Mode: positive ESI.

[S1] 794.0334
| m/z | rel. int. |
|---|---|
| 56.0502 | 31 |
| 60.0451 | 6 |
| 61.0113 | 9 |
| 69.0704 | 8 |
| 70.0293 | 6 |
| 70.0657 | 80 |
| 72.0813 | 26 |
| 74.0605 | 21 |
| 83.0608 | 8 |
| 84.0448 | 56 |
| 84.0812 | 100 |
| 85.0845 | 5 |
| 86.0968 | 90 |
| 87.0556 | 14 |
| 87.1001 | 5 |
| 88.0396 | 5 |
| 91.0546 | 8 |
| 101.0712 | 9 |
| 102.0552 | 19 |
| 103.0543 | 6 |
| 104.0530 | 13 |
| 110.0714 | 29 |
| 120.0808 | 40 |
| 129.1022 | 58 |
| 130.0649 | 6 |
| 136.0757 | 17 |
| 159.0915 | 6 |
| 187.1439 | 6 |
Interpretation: Fragments with one fitting formula: 120.0808 C8H10N+, 86.0968 C5H12N+, 84.0812 C5H10N+, 84.0448 C4H6NO+, 70.0657 C4H8N+. Often a marker: 120.0808 (phenylalanine immonium), 86.0968 (leucine or isoleucine immonium), 84.0812 (lysine or pipecolate immonium); isomers are possible. Retention 363 s.

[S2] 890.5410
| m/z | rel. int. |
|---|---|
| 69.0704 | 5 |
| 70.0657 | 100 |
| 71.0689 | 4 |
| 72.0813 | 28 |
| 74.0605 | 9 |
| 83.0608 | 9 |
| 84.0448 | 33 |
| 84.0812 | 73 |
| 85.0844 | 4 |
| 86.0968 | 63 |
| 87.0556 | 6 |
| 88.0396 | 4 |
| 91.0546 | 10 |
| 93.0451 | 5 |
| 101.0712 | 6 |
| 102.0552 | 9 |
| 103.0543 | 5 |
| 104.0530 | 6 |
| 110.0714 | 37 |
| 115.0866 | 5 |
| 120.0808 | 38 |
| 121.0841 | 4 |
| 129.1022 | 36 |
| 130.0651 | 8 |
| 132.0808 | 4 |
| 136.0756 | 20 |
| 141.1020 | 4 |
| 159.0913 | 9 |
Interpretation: Fragments with one fitting formula: 120.0808 C8H10N+, 110.0714 C5H8N3+, 86.0968 C5H12N+, 84.0812 C5H10N+, 70.0657 C4H8N+. Often a marker: 120.0808 (phenylalanine immonium), 110.0714 (histidine immonium), 86.0968 (leucine or isoleucine immonium); isomers are possible. Retention 363 s.

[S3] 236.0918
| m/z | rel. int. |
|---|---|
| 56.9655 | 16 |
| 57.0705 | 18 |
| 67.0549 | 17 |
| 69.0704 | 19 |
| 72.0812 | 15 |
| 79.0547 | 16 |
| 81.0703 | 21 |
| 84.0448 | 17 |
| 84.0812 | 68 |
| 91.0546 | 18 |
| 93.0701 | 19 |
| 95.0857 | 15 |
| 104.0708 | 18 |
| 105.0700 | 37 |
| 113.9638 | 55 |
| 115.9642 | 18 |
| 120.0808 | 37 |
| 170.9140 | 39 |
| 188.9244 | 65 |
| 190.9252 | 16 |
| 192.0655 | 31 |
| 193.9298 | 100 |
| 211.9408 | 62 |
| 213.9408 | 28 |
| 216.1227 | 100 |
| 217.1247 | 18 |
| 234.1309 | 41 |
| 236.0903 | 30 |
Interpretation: Best ion formula, uncertain: C12H14NO4+. The call may need more than this one scan. Much of the strong signal is not assigned to this ion. Retention 363 s.

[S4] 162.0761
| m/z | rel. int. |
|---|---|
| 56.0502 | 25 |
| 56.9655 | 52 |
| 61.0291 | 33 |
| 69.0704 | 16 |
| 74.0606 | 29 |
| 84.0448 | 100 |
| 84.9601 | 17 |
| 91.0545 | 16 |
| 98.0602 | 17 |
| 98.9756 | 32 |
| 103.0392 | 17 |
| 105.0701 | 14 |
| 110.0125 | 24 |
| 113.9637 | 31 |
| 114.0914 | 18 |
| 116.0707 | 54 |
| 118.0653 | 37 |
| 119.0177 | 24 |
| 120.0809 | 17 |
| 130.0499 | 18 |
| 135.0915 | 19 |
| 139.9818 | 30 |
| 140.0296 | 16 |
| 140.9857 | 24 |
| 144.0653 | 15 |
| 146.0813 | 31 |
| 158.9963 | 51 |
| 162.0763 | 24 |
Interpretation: Ion formula C6H12NO4+; adduct and structure open. Retention 364 s.

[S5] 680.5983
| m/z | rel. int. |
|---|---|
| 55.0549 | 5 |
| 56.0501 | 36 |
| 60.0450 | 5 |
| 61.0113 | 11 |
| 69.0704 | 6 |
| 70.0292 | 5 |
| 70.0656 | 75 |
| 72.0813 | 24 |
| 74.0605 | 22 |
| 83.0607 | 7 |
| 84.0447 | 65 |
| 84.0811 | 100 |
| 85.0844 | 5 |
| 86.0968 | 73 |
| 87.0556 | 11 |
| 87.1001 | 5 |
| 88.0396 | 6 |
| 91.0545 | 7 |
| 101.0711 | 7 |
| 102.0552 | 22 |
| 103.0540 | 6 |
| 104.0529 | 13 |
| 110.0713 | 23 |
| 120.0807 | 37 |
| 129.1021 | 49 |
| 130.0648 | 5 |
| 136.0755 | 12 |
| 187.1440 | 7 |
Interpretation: Fragments with one fitting formula: 120.0807 C8H10N+, 86.0968 C5H12N+, 84.0811 C5H10N+, 84.0447 C4H6NO+, 70.0656 C4H8N+. Often a marker: 120.0807 (phenylalanine immonium), 86.0968 (leucine or isoleucine immonium), 84.0811 (lysine or pipecolate immonium); isomers are possible. Retention 366 s.

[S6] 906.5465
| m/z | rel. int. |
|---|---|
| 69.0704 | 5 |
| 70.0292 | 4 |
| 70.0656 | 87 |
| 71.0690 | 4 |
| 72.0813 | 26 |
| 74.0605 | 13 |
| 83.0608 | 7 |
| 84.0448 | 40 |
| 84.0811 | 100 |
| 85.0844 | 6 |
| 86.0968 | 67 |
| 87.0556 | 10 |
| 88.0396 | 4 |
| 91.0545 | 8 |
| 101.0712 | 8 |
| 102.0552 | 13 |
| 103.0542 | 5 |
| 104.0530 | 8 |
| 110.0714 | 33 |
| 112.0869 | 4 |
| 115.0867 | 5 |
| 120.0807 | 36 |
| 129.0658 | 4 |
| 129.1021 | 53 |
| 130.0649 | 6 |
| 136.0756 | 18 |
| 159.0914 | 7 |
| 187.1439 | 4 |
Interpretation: Fragments with one fitting formula: 120.0807 C8H10N+, 86.0968 C5H12N+, 84.0811 C5H10N+, 84.0448 C4H6NO+, 70.0656 C4H8N+. Often a marker: 120.0807 (phenylalanine immonium), 86.0968 (leucine or isoleucine immonium), 84.0811 (lysine or pipecolate immonium); isomers are possible. Retention 366 s.

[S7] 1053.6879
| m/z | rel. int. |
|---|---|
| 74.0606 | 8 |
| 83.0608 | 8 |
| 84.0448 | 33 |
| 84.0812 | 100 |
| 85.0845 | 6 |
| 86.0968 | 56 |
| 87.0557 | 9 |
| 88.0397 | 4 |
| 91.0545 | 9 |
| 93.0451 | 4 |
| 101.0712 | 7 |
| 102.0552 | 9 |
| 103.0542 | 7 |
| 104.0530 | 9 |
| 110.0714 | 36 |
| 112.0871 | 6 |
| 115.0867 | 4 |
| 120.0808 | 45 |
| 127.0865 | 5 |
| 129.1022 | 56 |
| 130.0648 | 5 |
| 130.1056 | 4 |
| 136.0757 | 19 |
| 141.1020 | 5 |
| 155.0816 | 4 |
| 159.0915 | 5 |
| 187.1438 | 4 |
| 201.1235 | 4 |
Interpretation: Fragments with one fitting formula: 120.0808 C8H10N+, 110.0714 C5H8N3+, 86.0968 C5H12N+, 84.0812 C5H10N+, 84.0448 C4H6NO+. Often a marker: 120.0808 (phenylalanine immonium), 110.0714 (histidine immonium), 86.0968 (leucine or isoleucine immonium); isomers are possible. Retention 367 s.

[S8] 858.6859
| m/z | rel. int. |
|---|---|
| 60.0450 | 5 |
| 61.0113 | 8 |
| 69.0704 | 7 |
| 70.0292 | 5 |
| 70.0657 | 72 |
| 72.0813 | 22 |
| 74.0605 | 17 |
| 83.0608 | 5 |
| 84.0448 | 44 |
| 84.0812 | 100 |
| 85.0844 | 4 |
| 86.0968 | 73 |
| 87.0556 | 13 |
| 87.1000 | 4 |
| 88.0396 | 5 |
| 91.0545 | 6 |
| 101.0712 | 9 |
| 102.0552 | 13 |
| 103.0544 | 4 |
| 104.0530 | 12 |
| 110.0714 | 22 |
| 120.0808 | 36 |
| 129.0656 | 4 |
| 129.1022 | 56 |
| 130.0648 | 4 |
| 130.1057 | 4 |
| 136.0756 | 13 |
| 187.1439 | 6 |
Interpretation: Fragments with one fitting formula: 120.0808 C8H10N+, 86.0968 C5H12N+, 84.0812 C5H10N+, 84.0448 C4H6NO+, 70.0657 C4H8N+. Often a marker: 120.0808 (phenylalanine immonium), 86.0968 (leucine or isoleucine immonium), 84.0812 (lysine or pipecolate immonium); isomers are possible. Retention 367 s.

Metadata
Organism or sample type: Mus musculus
Mass spectrometer: Q Exactive Plus
This injection: method: C8 column, positive mode, Q Exactive Plus; material: liver; strain: C3H/HeJ; time: 17 days after infection; treatment: infected, vehicle (water); health: acute Chagas disease
Dataset: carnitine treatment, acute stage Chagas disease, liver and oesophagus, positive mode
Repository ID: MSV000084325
